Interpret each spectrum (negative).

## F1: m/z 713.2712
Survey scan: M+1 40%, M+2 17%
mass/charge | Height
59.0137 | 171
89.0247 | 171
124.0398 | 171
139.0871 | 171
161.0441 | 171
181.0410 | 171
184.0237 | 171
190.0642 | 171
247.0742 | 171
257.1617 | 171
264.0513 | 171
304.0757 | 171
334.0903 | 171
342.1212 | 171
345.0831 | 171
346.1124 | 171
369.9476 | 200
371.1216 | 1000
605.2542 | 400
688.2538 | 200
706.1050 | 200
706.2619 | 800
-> By mass alone: 89.0247 C3H5O3-, 59.0137 C2H3O2-. Commonly read as 89.0247 (lactate), though other structures fit. Observed at 371 s.

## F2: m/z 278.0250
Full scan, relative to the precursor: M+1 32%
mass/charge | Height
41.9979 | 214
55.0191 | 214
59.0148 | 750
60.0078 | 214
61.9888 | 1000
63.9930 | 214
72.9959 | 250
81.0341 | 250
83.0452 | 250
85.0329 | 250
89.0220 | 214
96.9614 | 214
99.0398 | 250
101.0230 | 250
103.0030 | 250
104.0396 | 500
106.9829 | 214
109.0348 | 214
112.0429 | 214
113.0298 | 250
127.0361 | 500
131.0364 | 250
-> By mass alone: 103.0030 C3H3O4-, 59.0148 C2H3O2-, 55.0191 C3H3O-. Observed at 371 s.

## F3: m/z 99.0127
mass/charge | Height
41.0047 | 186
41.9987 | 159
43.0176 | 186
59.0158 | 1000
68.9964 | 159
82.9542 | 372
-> By mass alone: 59.0158 C2H3O2-. Observed at 372 s.

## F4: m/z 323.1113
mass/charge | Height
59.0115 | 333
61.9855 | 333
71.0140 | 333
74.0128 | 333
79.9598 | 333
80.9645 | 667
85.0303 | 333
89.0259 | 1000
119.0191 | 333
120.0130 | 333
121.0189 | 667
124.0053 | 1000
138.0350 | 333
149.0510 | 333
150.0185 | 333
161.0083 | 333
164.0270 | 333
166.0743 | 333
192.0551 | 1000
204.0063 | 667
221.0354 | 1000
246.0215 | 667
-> Ion formula probably C16H19O7-. Another ion of the same compound would help confirm this. Much of the strong signal is not assigned to this ion. Observed at 373 s.

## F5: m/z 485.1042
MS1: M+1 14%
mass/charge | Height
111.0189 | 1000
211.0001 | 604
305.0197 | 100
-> Ranked ion formulas (unconfirmed): C19H21N2O13- 0.42. Observed at 373 s.

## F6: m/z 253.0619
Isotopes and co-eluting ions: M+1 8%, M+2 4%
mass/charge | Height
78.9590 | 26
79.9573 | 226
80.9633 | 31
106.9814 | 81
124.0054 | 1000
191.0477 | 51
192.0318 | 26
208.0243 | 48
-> Ranked ion formulas (unconfirmed): C11H13N2O3S- 0.21; C9H12F3N2OS- 0.14. Observed at 373 s.

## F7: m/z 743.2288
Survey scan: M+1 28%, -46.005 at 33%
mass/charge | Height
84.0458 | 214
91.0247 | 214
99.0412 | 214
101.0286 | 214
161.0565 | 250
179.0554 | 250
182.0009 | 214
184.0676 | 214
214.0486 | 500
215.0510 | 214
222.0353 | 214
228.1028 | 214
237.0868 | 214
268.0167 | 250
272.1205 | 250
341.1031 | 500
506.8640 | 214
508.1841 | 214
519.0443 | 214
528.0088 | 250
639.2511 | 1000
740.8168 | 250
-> Ranked ion formulas (unconfirmed): C35H39N2O16- 0.09. Observed at 374 s.

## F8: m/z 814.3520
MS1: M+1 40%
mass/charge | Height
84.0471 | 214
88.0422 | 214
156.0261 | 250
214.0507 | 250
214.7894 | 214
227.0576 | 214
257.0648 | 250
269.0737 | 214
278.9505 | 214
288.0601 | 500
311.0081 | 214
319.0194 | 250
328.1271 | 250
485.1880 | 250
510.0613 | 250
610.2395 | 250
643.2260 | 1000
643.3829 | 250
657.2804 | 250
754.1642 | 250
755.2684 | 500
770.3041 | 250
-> By mass alone: 88.0422 C3H6NO2-, 84.0471 C4H6NO-. Observed at 374 s.

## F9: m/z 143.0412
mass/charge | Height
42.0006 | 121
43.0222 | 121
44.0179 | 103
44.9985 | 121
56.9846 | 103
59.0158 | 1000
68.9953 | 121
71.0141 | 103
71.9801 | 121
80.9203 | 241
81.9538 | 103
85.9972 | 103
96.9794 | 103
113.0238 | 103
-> No confident match or formula. Observed at 375 s.

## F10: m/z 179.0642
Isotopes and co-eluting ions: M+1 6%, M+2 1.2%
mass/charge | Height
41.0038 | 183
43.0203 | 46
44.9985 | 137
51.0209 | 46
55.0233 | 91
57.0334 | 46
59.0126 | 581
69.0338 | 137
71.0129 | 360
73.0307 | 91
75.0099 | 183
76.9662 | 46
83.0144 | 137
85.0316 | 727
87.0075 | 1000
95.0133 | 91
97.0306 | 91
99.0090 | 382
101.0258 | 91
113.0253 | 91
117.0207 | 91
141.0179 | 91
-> No annotation. Observed at 375 s.

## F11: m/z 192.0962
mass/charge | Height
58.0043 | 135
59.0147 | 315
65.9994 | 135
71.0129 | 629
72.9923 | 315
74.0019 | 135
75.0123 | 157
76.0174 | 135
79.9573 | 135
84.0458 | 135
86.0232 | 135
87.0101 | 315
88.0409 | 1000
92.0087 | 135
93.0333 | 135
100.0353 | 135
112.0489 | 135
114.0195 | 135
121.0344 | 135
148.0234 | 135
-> By mass alone: 72.9923 C2HO3-, 71.0129 C3H3O2-. Observed at 375 s.

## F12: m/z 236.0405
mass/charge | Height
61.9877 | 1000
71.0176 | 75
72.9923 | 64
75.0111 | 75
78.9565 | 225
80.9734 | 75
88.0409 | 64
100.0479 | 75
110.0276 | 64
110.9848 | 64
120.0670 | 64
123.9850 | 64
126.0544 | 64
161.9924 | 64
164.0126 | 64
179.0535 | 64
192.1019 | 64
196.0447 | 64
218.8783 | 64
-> By mass alone: 88.0409 C3H6NO2-, 72.9923 C2HO3-. Ranked ion formulas (unconfirmed): C8H11FNO4S- 0.15; C8H14NO3S2- 0.14. Observed at 375 s.

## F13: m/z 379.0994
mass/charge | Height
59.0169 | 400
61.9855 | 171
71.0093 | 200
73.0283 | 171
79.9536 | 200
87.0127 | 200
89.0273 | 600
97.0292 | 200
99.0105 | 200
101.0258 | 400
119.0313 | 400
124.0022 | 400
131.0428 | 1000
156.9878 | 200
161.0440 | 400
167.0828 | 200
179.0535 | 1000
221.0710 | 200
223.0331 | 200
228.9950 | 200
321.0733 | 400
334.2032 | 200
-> By mass alone: 99.0105 C4H3O3-. Observed at 375 s.

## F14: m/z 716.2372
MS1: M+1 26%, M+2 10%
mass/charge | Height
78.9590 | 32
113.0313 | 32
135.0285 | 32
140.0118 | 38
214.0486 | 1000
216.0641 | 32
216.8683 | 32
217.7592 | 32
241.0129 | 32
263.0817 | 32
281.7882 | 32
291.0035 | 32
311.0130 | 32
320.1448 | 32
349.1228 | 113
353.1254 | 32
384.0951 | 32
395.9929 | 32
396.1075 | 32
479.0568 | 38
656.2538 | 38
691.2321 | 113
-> Ranked ion formulas (unconfirmed): C31H42NO18- 0.50. The first would be C31H43NO18 as [M-H]-. Observed at 375 s.

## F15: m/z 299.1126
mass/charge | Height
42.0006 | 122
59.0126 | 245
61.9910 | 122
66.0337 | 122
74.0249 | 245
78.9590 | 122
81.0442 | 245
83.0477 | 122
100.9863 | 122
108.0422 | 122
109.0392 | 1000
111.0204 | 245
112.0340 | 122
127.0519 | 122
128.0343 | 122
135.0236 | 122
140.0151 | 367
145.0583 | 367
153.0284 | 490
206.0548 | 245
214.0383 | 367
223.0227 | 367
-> By mass alone: 74.0249 C2H4NO2-. Commonly read as 74.0249 (glycinate), though other structures fit. Observed at 376 s.

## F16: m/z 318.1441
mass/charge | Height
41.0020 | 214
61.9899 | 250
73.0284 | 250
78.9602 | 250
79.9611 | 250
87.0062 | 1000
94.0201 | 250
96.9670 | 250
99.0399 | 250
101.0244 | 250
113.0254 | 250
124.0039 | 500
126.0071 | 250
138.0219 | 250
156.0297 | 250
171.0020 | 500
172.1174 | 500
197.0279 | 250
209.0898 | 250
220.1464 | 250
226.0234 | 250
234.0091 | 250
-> By mass alone: 41.0020 C2HO-. Observed at 376 s.

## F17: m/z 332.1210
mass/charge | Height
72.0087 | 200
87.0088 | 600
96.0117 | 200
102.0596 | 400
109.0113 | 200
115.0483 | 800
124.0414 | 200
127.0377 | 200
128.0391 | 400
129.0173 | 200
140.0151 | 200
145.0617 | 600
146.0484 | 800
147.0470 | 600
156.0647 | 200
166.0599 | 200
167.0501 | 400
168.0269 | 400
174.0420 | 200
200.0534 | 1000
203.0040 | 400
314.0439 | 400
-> By mass alone: 145.0617 C5H9N2O3-, 87.0088 C3H3O3-, 72.0087 C2H2NO2-. Observed at 378 s.

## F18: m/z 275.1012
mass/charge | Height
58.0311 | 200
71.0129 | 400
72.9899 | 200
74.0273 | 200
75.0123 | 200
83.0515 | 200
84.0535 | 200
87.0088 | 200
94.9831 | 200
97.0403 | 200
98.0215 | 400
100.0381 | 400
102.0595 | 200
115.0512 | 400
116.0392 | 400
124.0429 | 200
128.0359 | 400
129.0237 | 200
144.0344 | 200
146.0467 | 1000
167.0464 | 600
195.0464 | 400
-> By mass alone: 115.0512 C4H7N2O2-, 87.0088 C3H3O3-, 71.0129 C3H3O2-, 58.0311 C2H4NO-. Observed at 379 s.

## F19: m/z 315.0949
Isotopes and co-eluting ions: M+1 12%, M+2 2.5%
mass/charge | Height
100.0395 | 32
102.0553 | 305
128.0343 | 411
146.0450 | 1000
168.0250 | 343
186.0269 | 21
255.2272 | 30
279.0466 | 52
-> By mass alone: 102.0553 C4H8NO2-. Ranked ion formulas (unconfirmed): C14H14F3N2O3- 0.10. Observed at 379 s.

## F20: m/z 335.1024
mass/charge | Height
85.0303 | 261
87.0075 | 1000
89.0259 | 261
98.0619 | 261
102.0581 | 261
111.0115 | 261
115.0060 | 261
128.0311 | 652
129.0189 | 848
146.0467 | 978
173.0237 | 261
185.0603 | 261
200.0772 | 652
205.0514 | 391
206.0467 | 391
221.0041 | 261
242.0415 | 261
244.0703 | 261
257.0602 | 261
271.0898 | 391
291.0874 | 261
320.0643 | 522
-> Losses from the precursor: CH2O2 + H2O to 271.0898, C6H6 to 257.0602. By mass alone: 102.0581 C4H8NO2-, 85.0303 C4H5O2-. Observed at 379 s.

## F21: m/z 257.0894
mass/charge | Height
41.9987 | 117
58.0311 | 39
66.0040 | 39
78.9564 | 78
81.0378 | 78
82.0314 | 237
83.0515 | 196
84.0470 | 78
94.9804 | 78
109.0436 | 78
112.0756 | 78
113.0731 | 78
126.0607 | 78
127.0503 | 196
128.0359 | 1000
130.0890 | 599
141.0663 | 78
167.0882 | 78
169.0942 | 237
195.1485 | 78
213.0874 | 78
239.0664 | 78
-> By mass alone: 113.0731 C5H9N2O-, 84.0470 C4H6NO-, 82.0314 C4H4NO-. Observed at 379 s.

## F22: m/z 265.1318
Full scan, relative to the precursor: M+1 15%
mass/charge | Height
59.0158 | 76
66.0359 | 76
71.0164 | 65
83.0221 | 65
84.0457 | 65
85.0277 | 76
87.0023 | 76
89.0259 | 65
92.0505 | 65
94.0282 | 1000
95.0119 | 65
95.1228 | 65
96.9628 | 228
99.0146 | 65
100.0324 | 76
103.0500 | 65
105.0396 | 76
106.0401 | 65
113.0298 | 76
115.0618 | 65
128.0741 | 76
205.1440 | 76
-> By mass alone: 128.0741 C6H10NO2-, 66.0359 C4H4N-, 59.0158 C2H3O2-. Observed at 379 s.

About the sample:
Sample origin: Haliotis discus hannai
Mass spectrometer: ABI Sciex 5600 TripleTOF
Acclimation: 30 °C for 62 days
Treatment: 31 °C acute heat for 3 hours
Material: hepatopancreas
Method: negative ion mode, HILIC
This injection: chromatography: HILIC; Acquity UPLC BEH Amide (100 x 2.1mm, 1.7µm); heat exposure: group H exposure to 31°C for 3hours
Data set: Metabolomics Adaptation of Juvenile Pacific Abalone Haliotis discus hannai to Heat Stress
